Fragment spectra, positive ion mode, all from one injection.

{"id": "S1", "parent_mz": 674.5052, "charge_state": "1+", "Mz": [89.060, 133.086, 177.112, 85.102, 87.045, 117.093, 243.235, 99.118, 90.064, 287.262, 221.141, 657.487, 83.087, 131.071, 107.071, 134.091, 199.206], "abundance": [100, 51, 19, 16, 12, 8, 7, 3, 3, 3, 3, 3, 3, 2, 2, 2, 2], "annotation": ["C4H9O2+", "C6H13O3+", "C8H17O4+", "C6H13+", "", "", "", "", "", "", "", "", "", "", "", "", ""]}
Annotation: [M+NH4]+ of C33H68O12; a weak lead is CCCCCCCCCCCOCCOCCOCCOCCOCCOCCOCCOCCOCCOCCOCCO or something close to it. Likely class: Organooxygen compounds. RT 212 s.
Structure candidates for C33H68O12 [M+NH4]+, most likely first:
  0.61 CCCCCCCCCCCOCCOCCOCCOCCOCCOCCOCCOCCOCCOCCOCCO
  0.39 not listed

{"id": "S2", "parent_mz": 416.2637, "charge_state": "1+", "Mz": [83.086, 155.107, 245.138, 173.117, 227.127, 101.096, 84.089, 327.222, 91.040, 327.182, 156.112, 127.041], "abundance": [100, 17, 14, 12, 11, 10, 7, 4, 4, 3, 2, 2], "annotation": ["C6H11+", "C9H15O2+", "C12H21O5+ loss of C9H17NO2", "C9H17O3+", "C12H19O4+ loss of C9H19NO3", "C6H13O+", "", "", "", "", "", ""]}
Annotation: Ion C21H38NO7+, likely [M+NH4]+ of C21H34O7; structure open. RT 213 s.

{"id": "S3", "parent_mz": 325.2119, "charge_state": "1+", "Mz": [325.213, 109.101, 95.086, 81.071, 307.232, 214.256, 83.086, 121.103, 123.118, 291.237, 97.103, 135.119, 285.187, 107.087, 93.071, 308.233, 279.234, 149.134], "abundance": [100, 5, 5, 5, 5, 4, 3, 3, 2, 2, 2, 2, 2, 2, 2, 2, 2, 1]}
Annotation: Ion C17H29N2O4+, likely [M+H]+ of C17H28N2O4; structure open. RT 214 s.

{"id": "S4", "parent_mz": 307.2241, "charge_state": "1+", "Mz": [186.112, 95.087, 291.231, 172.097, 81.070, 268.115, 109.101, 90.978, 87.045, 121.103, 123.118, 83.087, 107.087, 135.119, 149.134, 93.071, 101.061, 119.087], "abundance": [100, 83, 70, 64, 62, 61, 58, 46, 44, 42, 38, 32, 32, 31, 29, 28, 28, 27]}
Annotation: By mass alone: 109.101 C8H13+, 81.070 C6H9+. RT 215 s.

{"id": "S5", "parent_mz": 722.5036, "charge_state": "1+", "Mz": [89.060, 133.086, 291.231, 87.045, 247.205, 85.102, 177.112, 121.065, 147.080, 131.070, 165.091, 292.235, 722.499, 175.096, 335.263, 705.491, 191.109, 149.098], "abundance": [100, 72, 27, 27, 22, 21, 21, 14, 10, 10, 8, 7, 6, 6, 6, 6, 5, 5], "annotation": ["C4H9O2+", "C6H13O3+", "C19H31O2+", "C4H7O2+", "C17H27O+", "C6H13+", "C8H17O4+", "C8H9O+", "C10H11O+", "C6H11O3+", "C10H13O2+", "", "C37H72NO12+ precursor", "C8H15O4+", "", "", "", ""]}
Annotation: [M+NH4]+ of C37H68O12; a weak lead is CCCCCCCCCc1ccc(OCCOCCOCCOCCOCCOCCOCCOCCOCCOCCOCCO)cc1 or something close to it. Likely class: Phenol ethers. RT 215 s.
Structure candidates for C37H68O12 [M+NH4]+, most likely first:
  0.34 CCCCCCCCCc1ccc(OCCOCCOCCOCCOCCOCCOCCOCCOCCOCCOCCO)cc1
  0.09 CCCCCCC(C)(C)c1ccc(OCCOCCOCCOCCOCCOCCOCCOCCOCCOCCOCCO)cc1
  0.04 CCC(C)CCC(CC)c1ccc(OCCOCCOCCOCCOCCOCCOCCOCCOCCOCCOCCO)cc1
  0.53 not listed

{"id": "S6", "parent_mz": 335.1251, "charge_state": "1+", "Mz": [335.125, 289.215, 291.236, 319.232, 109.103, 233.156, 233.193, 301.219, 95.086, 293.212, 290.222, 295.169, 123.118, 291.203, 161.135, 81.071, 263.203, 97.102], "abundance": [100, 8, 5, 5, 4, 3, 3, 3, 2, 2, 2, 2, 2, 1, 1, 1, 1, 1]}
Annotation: The ion is C19H20NaO4+. Another ion of the same compound would help confirm this. RT 215 s.

{"id": "S7", "parent_mz": 766.5298, "charge_state": "1+", "Mz": [89.060, 133.086, 87.045, 291.233, 177.114, 247.210, 85.102, 131.072, 121.066, 117.092, 175.098, 165.092, 134.091, 257.844, 147.081, 685.828, 248.213, 149.097], "abundance": [100, 68, 35, 27, 17, 16, 14, 13, 7, 5, 5, 4, 4, 4, 4, 4, 4, 4], "annotation": ["C4H9O2+", "C6H13O3+", "C4H7O2+", "C19H31O2+", "C11H15NO+•", "", "", "", "", "C6H13O2+", "", "C10H13O2+", "", "", "", "", "", ""]}
Annotation: [M+NH4]+ of C39H72O13; a weak lead is CCCCCCCCCc1ccc(OCCOCCOCCOCCOCCOCCOCCOCCOCCOCCOCCOCCO)cc1 or something close to it. RT 216 s.
Structure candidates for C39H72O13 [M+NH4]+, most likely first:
  0.33 CCCCCCCCCc1ccc(OCCOCCOCCOCCOCCOCCOCCOCCOCCOCCOCCOCCO)cc1
  0.04 CCCCCCC(C)(C)c1ccc(OCCOCCOCCOCCOCCOCCOCCOCCOCCOCCOCCOCCO)cc1
  0.63 not listed

{"id": "S8", "parent_mz": 227.2001, "charge_state": "1+", "Mz": [90.977, 83.086, 97.102, 111.117, 227.204, 95.086, 170.081, 85.102, 158.966, 109.103, 81.071, 191.179, 209.190, 86.097, 125.133, 181.198, 125.096, 121.103], "abundance": [100, 60, 31, 22, 14, 14, 9, 9, 9, 8, 8, 8, 8, 8, 7, 7, 7, 7], "annotation": ["", "C6H11+ loss of C8H16O2", "C7H13+ loss of C7H14O2", "C8H15+ loss of C6H12O2", "", "C7H11+ loss of C7H16O2", "", "C6H13+ loss of C8H14O2", "", "", "C6H9+ loss of C8H18O2", "C14H23+ loss of 2 H2O", "C14H25O+ loss of H2O", "", "C9H17+ loss of C5H10O2", "", "C8H13O+ loss of C6H14O", ""]}
Annotation: Ion C14H27O2+, likely [M+H]+ of C14H26O2; structure open. RT 216 s.

{"id": "S9", "parent_mz": 678.4760, "charge_state": "1+", "Mz": [89.060, 133.086, 291.232, 87.045, 247.206, 177.112, 85.102, 121.066, 147.080, 131.072, 292.240, 165.093, 90.064, 221.141, 149.097, 134.091, 335.263, 661.463], "abundance": [100, 80, 32, 26, 21, 21, 21, 14, 13, 13, 11, 9, 6, 4, 4, 4, 4, 4], "annotation": ["C4H9O2+", "C6H13O3+", "C19H31O2+", "C4H7O2+", "C17H27O+", "C8H17O4+", "C6H13+", "", "C10H11O+", "", "C19H32O2+•", "", "", "", "", "", "", ""]}
Annotation: [M+NH4]+ of C35H64O11; a weak lead is CCCCCCCCCc1ccc(OCCOCCOCCOCCOCCOCCOCCOCCOCCOCCO)cc1 or something close to it. Likely class: Phenol ethers. RT 217 s.
Structure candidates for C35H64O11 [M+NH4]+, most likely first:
  0.18 CCCCCCCCCc1ccc(OCCOCCOCCOCCOCCOCCOCCOCCOCCOCCO)cc1
  0.14 CCCCCCC(C)(C)c1ccc(OCCOCCOCCOCCOCCOCCOCCOCCOCCOCCO)cc1
  0.06 CC(C)CC(C)CC(C)c1ccc(OCCOCCOCCOCCOCCOCCOCCOCCOCCOCCO)cc1
  0.62 not listed

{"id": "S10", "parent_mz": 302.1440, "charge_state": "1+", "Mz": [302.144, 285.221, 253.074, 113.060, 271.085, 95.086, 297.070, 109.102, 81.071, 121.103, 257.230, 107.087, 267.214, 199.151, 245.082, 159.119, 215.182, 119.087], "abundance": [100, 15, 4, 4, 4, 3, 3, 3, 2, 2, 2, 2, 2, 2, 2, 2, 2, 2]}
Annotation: By mass alone: 113.060 C6H9O2+, 95.086 C7H11+. RT 218 s.

{"id": "S11", "parent_mz": 590.4256, "charge_state": "1+", "Mz": [89.060, 133.086, 291.231, 247.205, 121.065, 177.112, 85.102, 165.091, 87.045, 573.399, 147.081, 292.235, 248.209, 447.256, 209.117, 335.258, 574.411, 134.091], "abundance": [100, 67, 31, 23, 23, 19, 17, 17, 16, 13, 8, 7, 6, 6, 6, 5, 5, 4], "annotation": ["", "", "C19H31O2+", "C17H27O+", "C8H9O+", "", "C6H13+", "C10H13O2+", "", "C31H57O9+ loss of NH3", "C10H11O+", "", "", "", "C12H17O3+", "", "", ""]}
Annotation: [M+NH4]+ of C31H56O9; a weak lead is CCCCCCCCCc1ccc(OCCOCCOCCOCCOCCOCCOCCOCCO)cc1 or something close to it. Likely class: Phenol ethers. RT 218 s.
Structure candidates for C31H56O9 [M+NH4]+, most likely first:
  0.30 CCCCCCCCCc1ccc(OCCOCCOCCOCCOCCOCCOCCOCCO)cc1
  0.20 CCCCCCC(C)(C)c1ccc(OCCOCCOCCOCCOCCOCCOCCOCCO)cc1
  0.50 not listed

{"id": "S12", "parent_mz": 546.3997, "charge_state": "1+", "Mz": [89.060, 133.086, 121.065, 291.231, 165.091, 529.373, 177.112, 403.233, 247.205, 85.102, 209.120, 87.045, 147.080, 292.235, 335.264, 530.375, 404.243, 90.064], "abundance": [100, 81, 39, 34, 25, 22, 22, 22, 22, 20, 14, 14, 13, 9, 9, 8, 8, 6], "annotation": ["", "", "C8H9O+", "C19H31O2+", "C10H13O2+", "C29H53O8+ loss of NH3", "", "C20H35O8+ loss of C9H21N", "C17H27O+", "C6H13+", "C15H15N+•", "C4H7O2+", "C10H11O+", "", "", "", "", ""]}
Annotation: [M+NH4]+ of C29H52O8; a weak lead is CCCCCCCCCc1ccc(OCCOCCOCCOCCOCCOCCOCCO)cc1 or something close to it. Likely class: Benzene and substituted derivatives. RT 220 s.
Structure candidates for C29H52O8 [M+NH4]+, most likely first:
  0.22 CCCCCCCCCc1ccc(OCCOCCOCCOCCOCCOCCOCCO)cc1
  0.18 CCCCCCC(C)(C)c1ccc(OCCOCCOCCOCCOCCOCCOCCO)cc1
  0.60 not listed

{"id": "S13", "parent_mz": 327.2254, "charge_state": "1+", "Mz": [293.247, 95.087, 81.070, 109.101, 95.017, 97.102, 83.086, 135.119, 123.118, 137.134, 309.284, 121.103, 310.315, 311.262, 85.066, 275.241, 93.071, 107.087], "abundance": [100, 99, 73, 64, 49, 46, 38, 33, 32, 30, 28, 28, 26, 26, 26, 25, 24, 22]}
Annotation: By mass alone: 109.101 C8H13+, 97.102 C7H13+, 83.086 C6H11+, 81.070 C6H9+. RT 220 s.

{"id": "S14", "parent_mz": 502.3738, "charge_state": "1+", "Mz": [89.060, 133.086, 359.207, 121.065, 165.093, 291.232, 485.346, 177.112, 85.102, 247.210, 209.118, 360.215, 147.082, 292.240, 486.360, 93.071, 87.045, 134.091], "abundance": [100, 69, 48, 45, 36, 32, 30, 23, 22, 19, 13, 10, 9, 9, 8, 6, 6, 4], "annotation": ["", "", "C18H31O7+ loss of C9H21N", "C8H9O+", "", "", "C27H49O7+ loss of NH3", "", "C6H13+", "", "C12H17O3+", "", "", "", "", "", "C4H7O2+", ""]}
Annotation: [M+NH4]+ of C27H48O7; a weak lead is CCCCCCCCCc1ccc(OCCOCCOCCOCCOCCOCCO)cc1 or something close to it. Likely class: Benzene and substituted derivatives. RT 220 s.
Structure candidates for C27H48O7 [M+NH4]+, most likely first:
  0.21 CCCCCCC(C)(C)c1ccc(OCCOCCOCCOCCOCCOCCO)cc1
  0.14 CCCCCCCCCc1ccc(OCCOCCOCCOCCOCCOCCO)cc1
  0.65 not listed

{"id": "S15", "parent_mz": 254.0995, "charge_state": "1+", "Mz": [172.097, 87.045, 213.037, 254.099, 173.100, 186.112, 194.079, 101.060, 95.086, 81.070, 109.101, 214.040, 86.061, 88.048, 97.102, 83.086], "abundance": [100, 56, 30, 15, 12, 8, 7, 5, 5, 4, 3, 3, 3, 3, 3, 3], "annotation": ["C8H14NO3+ loss of C2H3NaO2", "C4H7O2+ loss of C6H10NNaO3", "", "C10H17NNaO5+ precursor", "", "C9H16NO3+ loss of CHNaO2", "C8H13NNaO3+ loss of C2H4O2", "C5H9O2+ loss of C5H8NNaO3", "C7H11+ loss of C3H6NNaO5", "", "", "", "", "", "", ""]}
Annotation: Tentatively 2-[acetyl(2-acetyloxyethyl)amino]ethyl acetate, CC(=O)OCCN(CCOC(C)=O)C(C)=O (C10H17NO5, [M+Na]+). RT 224 s.
Structure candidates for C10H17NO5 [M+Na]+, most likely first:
  0.62 2-[acetyl(2-acetyloxyethyl)amino]ethyl acetate, CC(=O)OCCN(CCOC(C)=O)C(C)=O
  0.38 not listed

{"id": "S16", "parent_mz": 540.4258, "charge_state": "1+", "Mz": [340.320, 540.425, 283.263, 123.117, 341.324, 102.092, 81.070, 284.271, 84.081, 340.282, 89.061, 366.343, 300.292, 95.087], "abundance": [100, 52, 50, 36, 25, 24, 11, 11, 6, 5, 4, 4, 4, 3], "annotation": ["C21H42NO2+", "C31H58NO6+ precursor", "C18H35O2+", "C9H15+", "", "C5H12NO+", "C6H9+", "", "C5H10N+", "", "", "", "", ""]}
Annotation: Ion C31H58NO6+, likely [M+H]+ of C31H57NO6; structure open. Likely class: Fatty Acyls. RT 226 s.
Structure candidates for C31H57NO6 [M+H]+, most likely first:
  0.23 CCCCCCCCCCCCCCCC(=O)OCCN1C(C)(C)CC(OC(=O)CCC(=O)O)CC1(C)C (in silico)
  0.77 not listed

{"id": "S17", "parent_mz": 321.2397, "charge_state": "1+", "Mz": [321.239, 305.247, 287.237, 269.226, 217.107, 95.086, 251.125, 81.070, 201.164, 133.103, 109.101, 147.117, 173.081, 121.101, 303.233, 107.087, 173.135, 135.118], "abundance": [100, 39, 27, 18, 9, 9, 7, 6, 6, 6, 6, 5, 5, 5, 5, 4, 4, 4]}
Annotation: The ion is C18H34NaO3+. Another ion of the same compound would help confirm this. RT 226 s.

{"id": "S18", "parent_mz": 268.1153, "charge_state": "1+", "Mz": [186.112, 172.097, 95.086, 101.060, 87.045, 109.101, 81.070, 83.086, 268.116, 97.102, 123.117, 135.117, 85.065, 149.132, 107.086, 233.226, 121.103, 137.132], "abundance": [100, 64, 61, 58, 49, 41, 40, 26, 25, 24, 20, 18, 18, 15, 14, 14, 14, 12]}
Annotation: By mass alone: 172.097 C8H14NO3+, 109.101 C8H13+, 107.086 C8H11+, 101.060 C5H9O2+, 97.102 C7H13+, 95.086 C7H11+, 87.045 C4H7O2+, 85.065 C5H9O+, 83.086 C6H11+, 81.070 C6H9+. Formula candidates: C11H17F3NO3+ 0.16. RT 226 s.

{"id": "S19", "parent_mz": 269.2473, "charge_state": "1+", "Mz": [269.247, 95.086, 109.101, 81.070, 83.086, 97.102, 123.117, 85.065, 137.132, 121.101, 135.117, 149.132, 107.086, 163.148, 111.117, 187.116, 233.226, 93.071], "abundance": [100, 46, 32, 31, 21, 19, 15, 13, 11, 10, 10, 9, 9, 9, 9, 9, 8, 8], "annotation": ["C17H33O2+ precursor", "C7H11+ loss of C10H22O2", "C8H13+ loss of C9H20O2", "C6H9+ loss of C11H24O2", "C6H11+ loss of C11H22O2", "C7H13+ loss of C10H20O2", "C9H15+ loss of C8H18O2", "C5H9O+ loss of C12H24O", "C10H17+ loss of C7H16O2", "C9H13+ loss of C8H20O2", "C10H15+ loss of C7H18O2", "", "C8H11+ loss of C9H22O2", "", "C8H15+ loss of C9H18O2", "", "C17H29+ loss of 2 H2O", ""]}
Annotation: Ion C17H33O2+, likely [M+H]+ of C17H32O2; structure open. RT 227 s.

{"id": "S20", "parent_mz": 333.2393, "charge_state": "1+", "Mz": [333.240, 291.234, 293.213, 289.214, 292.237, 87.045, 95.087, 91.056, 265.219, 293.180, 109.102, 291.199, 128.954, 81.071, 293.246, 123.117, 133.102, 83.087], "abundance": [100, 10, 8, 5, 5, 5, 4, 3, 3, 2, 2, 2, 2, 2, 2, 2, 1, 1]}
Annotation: The ion is C19H34NaO3+. Another ion of the same compound would help confirm this. RT 227 s.

{"id": "S21", "parent_mz": 468.3892, "charge_state": "1+", "Mz": [89.060, 133.086, 343.221, 451.361, 283.175, 85.102, 177.115, 452.368, 87.045, 257.249, 90.064, 128.955, 315.193, 134.091, 102.056, 97.102, 344.228, 221.140], "abundance": [100, 47, 21, 20, 18, 16, 13, 8, 7, 4, 4, 3, 3, 3, 3, 3, 3, 3], "annotation": ["", "", "", "", "C12H27O7+ loss of C12H27N", "C6H13+", "", "", "C4H7O2+", "", "", "", "", "", "", "", "", ""]}
Annotation: Ion C24H54NO7+, likely [M+NH4]+ of C24H50O7; structure open. Likely class: Organooxygen compounds. RT 228 s.
Structure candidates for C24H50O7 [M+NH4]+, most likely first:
  0.38 Hexaethylene glycol monododecyl ether, CCCCCCCCCCCCOCCOCCOCCOCCOCCOCCO
  0.05 CCCCCCCCCCC(C)OCCOCCOCCOCCOCCOCCO (in silico)
  0.57 not listed

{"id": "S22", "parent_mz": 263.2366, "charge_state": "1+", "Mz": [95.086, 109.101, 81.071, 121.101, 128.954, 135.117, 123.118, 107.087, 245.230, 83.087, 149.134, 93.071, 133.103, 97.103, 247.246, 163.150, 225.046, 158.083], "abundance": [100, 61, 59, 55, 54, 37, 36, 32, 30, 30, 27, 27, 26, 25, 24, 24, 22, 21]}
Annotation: By mass alone: 135.117 C10H15+, 121.101 C9H13+, 109.101 C8H13+, 95.086 C7H11+. RT 228 s.

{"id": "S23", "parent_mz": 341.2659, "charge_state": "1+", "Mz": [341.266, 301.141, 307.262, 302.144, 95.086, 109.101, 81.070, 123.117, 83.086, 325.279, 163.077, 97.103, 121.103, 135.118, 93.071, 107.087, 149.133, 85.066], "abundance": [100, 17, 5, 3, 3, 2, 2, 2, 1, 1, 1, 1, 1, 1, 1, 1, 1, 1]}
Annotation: The ion is C18H38NaO4+. Another ion of the same compound would help confirm this. RT 228 s.

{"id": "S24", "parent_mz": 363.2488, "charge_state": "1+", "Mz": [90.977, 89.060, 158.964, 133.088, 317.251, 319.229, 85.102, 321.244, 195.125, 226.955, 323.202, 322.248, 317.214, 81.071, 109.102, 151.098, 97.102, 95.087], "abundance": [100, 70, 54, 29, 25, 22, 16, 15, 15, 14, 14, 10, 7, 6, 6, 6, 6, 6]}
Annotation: By mass alone: 151.098 C7H11N4+, 89.060 C4H9O2+. RT 228 s.

{"id": "S25", "parent_mz": 319.2845, "charge_state": "1+", "Mz": [89.060, 151.096, 85.102, 133.086, 113.060, 233.153, 95.087, 109.103, 107.072, 184.892, 301.222, 81.071, 273.225, 90.064, 121.103, 123.118, 135.118, 234.158], "abundance": [100, 32, 20, 20, 16, 14, 8, 7, 7, 6, 6, 6, 5, 5, 5, 5, 4, 4], "annotation": ["", "C6H15O4+ loss of C12H24", "C6H13+", "", "C6H9O2+", "", "", "", "", "", "", "", "", "", "", "", "", ""]}
Annotation: [M+H]+ of C18H38O4; a weak lead is Triethylene Glycol Monododecyl Ether, CCCCCCCCCCCCOCCOCCOCCO or something close to it. Another ion of the same compound would help confirm this. RT 230 s.

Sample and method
Acquired on: Q-Exactive
Preparation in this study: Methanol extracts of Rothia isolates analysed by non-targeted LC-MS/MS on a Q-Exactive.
Run type: medium control
Extract: methanol
Data set: Rothia Isolates
Repository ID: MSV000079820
